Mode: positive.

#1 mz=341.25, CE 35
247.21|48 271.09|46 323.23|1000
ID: Best ion formula, uncertain: C23H33O2+. The call may need more than this one scan. Elutes at 66.6 min.

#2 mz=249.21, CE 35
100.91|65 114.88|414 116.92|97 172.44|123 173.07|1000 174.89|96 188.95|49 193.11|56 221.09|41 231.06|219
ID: Best ion formula, uncertain: C13H29O4+. The call may need more than this one scan. Elutes at 65.9 min.

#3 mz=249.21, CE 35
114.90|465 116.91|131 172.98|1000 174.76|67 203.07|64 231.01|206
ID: Best ion formula, uncertain: C13H29O4+. The call may need more than this one scan. Elutes at 66.2 min.

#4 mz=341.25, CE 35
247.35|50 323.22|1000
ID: Best ion formula, uncertain: C23H33O2+. The call may need more than this one scan. Elutes at 67.0 min.

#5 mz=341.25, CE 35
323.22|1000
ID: Best ion formula, uncertain: C23H33O2+. The call may need more than this one scan. Elutes at 66.6 min.

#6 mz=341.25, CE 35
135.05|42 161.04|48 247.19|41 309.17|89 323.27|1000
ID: Best ion formula, uncertain: C23H33O2+. The call may need more than this one scan. Elutes at 66.0 min.

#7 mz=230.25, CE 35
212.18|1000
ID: Best ion formula, uncertain: C14H32NO+. The call may need more than this one scan. Elutes at 65.6 min.

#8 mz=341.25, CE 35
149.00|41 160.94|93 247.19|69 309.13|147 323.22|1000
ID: Best ion formula, uncertain: C23H33O2+. The call may need more than this one scan. Elutes at 66.1 min.

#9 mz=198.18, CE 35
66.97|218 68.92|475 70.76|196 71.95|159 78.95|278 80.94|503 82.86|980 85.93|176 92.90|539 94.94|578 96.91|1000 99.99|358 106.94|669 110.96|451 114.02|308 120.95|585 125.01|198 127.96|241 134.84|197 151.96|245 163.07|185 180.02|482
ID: Best ion formula, uncertain: C12H24NO+. The call may need more than this one scan. Elutes at 66.4 min.

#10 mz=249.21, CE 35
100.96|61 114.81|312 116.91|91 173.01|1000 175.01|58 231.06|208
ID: Best ion formula, uncertain: C13H29O4+. The call may need more than this one scan. Elutes at 65.7 min.

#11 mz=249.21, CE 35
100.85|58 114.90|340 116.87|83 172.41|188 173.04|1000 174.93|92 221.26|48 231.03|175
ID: Best ion formula, uncertain: C13H29O4+. The call may need more than this one scan. Elutes at 66.4 min.

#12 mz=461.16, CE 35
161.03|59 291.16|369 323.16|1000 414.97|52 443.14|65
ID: Best ion formula, uncertain: C25H26NaO7+. The call may need more than this one scan. (p = 0.65). Elutes at 66.1 min.

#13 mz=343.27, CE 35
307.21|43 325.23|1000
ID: Best ion formula, uncertain: C20H39O2S+. The call may need more than this one scan. Elutes at 66.9 min.

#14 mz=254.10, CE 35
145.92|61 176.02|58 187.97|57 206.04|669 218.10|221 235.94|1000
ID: Best ion formula, uncertain: C12H16NO5+. The call may need more than this one scan. Elutes at 66.7 min.

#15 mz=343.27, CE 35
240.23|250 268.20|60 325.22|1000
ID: Best ion formula, uncertain: C20H39O2S+. The call may need more than this one scan. Elutes at 66.4 min.

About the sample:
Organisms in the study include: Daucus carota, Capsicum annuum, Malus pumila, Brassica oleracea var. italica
MS platform: LTQ-FT (Thermo Fisher Scientific)
This injection: isolate: KDRI2022_SE62_KP004; tissue: root; organism: Daucus carota
Data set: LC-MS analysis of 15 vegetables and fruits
